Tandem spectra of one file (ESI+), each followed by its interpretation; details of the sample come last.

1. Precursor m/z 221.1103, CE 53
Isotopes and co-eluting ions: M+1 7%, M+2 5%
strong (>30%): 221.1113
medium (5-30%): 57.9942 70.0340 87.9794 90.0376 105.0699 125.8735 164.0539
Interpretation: [M+H]+ of C12H16N2S; best candidate, uncertain: Xylazine, Cc1cccc(C)c1NC1=NCCCS1. RT 1523 s.

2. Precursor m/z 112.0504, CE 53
strong (>30%): 95.0243 [C4H3N2O+ loss of NH3] 112.0512 [precursor]
medium (5-30%): 91.9511 94.0405 [C4H4N3+ loss of H2O] 96.0442 109.0543
Interpretation: [M+H]+ of C4H5N3O; a weak lead is Cytosine, N=c1ccnc(O)[nH]1 or something close to it. Estimated probability 0.52. RT 1527 s.
Candidates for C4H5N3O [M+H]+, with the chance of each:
  0.47 Cytosine, N=c1ccnc(O)[nH]1
  0.05 Isocytosine, Nc1nc(=O)cc[nH]1
  0.48 not listed

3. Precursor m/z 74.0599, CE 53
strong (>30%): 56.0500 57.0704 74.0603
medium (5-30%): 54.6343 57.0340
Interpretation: Likely formula C3H7NO ([M+H]+, ion C3H8NO+). The spectrum may be mixed. RT 1503 s.

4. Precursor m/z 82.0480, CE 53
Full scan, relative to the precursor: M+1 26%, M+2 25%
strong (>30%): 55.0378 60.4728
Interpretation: The ion is C4H5N2+. The selected precursor is its M+1 isotope peak. RT 1503 s.

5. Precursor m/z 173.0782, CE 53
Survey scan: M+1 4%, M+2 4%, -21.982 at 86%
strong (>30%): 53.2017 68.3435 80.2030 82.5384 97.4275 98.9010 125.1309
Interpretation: Tentative composition C6H14NaO4+. This ion alone may not settle the call. Some main peaks are unassigned, so the spectrum may be mixed. RT 1520 s.

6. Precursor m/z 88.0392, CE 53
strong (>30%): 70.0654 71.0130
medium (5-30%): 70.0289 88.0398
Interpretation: The ion is C3H6NO2+. The spectrum may be mixed. RT 1519 s.

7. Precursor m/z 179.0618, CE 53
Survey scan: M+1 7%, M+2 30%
strong (>30%): 125.0158 [C7H6Cl+ loss of C4H6] 179.0638 [precursor]
medium (5-30%): 55.9457 89.0385 [C7H5+ loss of C4H7Cl] 94.0445 136.0218
Interpretation: The ion is C11H12Cl+. Likely class: Benzene and substituted derivatives. This scan alone may not settle the call. Estimated probability 0.97. RT 1507 s.
Candidates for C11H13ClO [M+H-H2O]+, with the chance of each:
  0.05 1-(2-chlorophenyl)cyclopentan-1-ol, OC1(c2ccccc2Cl)CCCC1
  0.04 (2-chlorophenyl)-cyclobutylmethanol, OC(c1ccccc1Cl)C1CCC1
  0.03 1-[(2-chlorophenyl)methyl]cyclobutan-1-ol, OC1(Cc2ccccc2Cl)CCC1
  0.03 (4-chlorophenyl)-cyclobutylmethanol, OC(c1ccc(Cl)cc1)C1CCC1
  0.85 not listed

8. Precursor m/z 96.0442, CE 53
strong (>30%): 96.0447 [precursor]
medium (5-30%): 54.0343 [C3H4N+ loss of C2H2O] 55.0377 59.9392 79.0419 [C5H5N+•] 80.9910
Interpretation: [M+H]+ of C5H5NO; best candidate, uncertain: Pyridine-N-oxide, [O-][n+]1ccccc1. Estimated probability 0.51. The spectrum may be mixed. RT 1517 s.
Candidates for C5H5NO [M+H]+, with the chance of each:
  0.51 Pyridine-N-oxide, [O-][n+]1ccccc1
  0.06 2-methyl-1-oxa-4-azacyclohexa-2,4,5-triene, CC1=CN=C=CO1
  0.43 not listed

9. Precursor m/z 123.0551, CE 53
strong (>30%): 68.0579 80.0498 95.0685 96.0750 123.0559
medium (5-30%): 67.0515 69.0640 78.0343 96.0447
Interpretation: The ion is C6H7N2O+. The spectrum may be mixed. RT 1506 s.

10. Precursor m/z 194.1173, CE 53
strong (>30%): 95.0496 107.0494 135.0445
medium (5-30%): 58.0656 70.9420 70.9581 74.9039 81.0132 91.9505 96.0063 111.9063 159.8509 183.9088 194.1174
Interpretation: Losses from the precursor: C3H9N to 135.0445. RT 1523 s.

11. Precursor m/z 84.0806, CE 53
strong (>30%): 56.0499 [C3H6N+ loss of C2H4] 84.0811 [precursor]
medium (5-30%): 78.0333
Interpretation: The ion is C5H10N+. This scan alone may not settle the call. Estimated probability 0.98. The spectrum may be mixed. RT 1506 s.
Candidates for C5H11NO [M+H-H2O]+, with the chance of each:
  0.16 N-Butylformamide, CCCCNC=O
  0.03 Diethylformamide, CCN(C=O)CC
  0.81 not listed

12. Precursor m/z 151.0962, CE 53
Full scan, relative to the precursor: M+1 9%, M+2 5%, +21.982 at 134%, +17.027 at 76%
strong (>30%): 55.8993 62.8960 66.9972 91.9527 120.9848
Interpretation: Likely formula C6H14O4 ([M+H]+, ion C6H15O4+). Some main peaks are unassigned, so the spectrum may be mixed. RT 1503 s.

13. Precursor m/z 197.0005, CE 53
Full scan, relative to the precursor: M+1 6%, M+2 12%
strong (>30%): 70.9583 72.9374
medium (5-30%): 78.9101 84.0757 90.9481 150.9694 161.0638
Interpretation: Reads as inorganic or metal-containing ion. Estimated probability 0.80. RT 1503 s.

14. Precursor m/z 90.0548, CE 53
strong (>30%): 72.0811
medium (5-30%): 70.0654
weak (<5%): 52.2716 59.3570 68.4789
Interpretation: The ion is C3H8NO2+. Some main peaks are unassigned, so the spectrum may be mixed. The spectrum may be mixed. RT 1519 s.

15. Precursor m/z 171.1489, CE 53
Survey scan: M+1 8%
strong (>30%): 72.0447 [C3H6NO+ loss of C6H13N] 171.1499 [precursor]
medium (5-30%): 55.0548 [C4H7+ loss of C5H12N2O] 89.0714 [C3H9N2O+ loss of C6H10] 126.1165
Interpretation: Likely formula C9H18N2O ([M+H]+, ion C9H19N2O+). Likely class: Organic carbonic acids and derivatives. Estimated probability 0.88. RT 1519 s.
Candidates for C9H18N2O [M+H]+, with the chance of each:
  0.30 3-Cyclohexyl-1,1-dimethylurea, CN(C)C(=O)NC1CCCCC1
  0.06 1-Cyclohexyl-3-ethylurea, CCNC(=O)NC1CCCCC1
  0.64 not listed

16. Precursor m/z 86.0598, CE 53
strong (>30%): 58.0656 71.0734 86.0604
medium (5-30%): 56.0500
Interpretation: Likely formula C4H7NO ([M+H]+, ion C4H8NO+). The spectrum may be mixed. RT 1507 s.

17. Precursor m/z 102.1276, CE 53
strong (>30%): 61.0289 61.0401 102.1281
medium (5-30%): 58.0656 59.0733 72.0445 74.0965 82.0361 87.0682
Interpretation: The ion is C6H16N+. Some main peaks are unassigned, so the spectrum may be mixed. The spectrum may be mixed. RT 1517 s.

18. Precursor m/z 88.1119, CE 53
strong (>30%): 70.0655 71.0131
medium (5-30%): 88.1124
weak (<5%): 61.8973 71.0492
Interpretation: Tentative composition C5H14N+. The spectrum may be mixed. RT 1503 s.

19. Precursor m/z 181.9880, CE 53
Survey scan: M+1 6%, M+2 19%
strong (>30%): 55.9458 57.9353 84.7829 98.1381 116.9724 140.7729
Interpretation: Reads as inorganic or metal-containing ion. This scan alone may not settle the call. Estimated probability 0.78. RT 1506 s.

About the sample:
Sample origin: Rattus norvegicus
MS platform: Thermo Q Exactive Orbitrap
Preparation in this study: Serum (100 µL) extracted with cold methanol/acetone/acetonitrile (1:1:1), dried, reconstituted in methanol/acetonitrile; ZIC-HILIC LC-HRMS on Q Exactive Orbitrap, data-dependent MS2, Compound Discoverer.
Sample metadata: time: 3 weeks treatment; material: serum; treatment: vehicle (saline); health: chronic social isolation (depression model); chromatography: HILIC; SeQuant ZIC-HILIC (150 x 2.1mm,5um)
Title: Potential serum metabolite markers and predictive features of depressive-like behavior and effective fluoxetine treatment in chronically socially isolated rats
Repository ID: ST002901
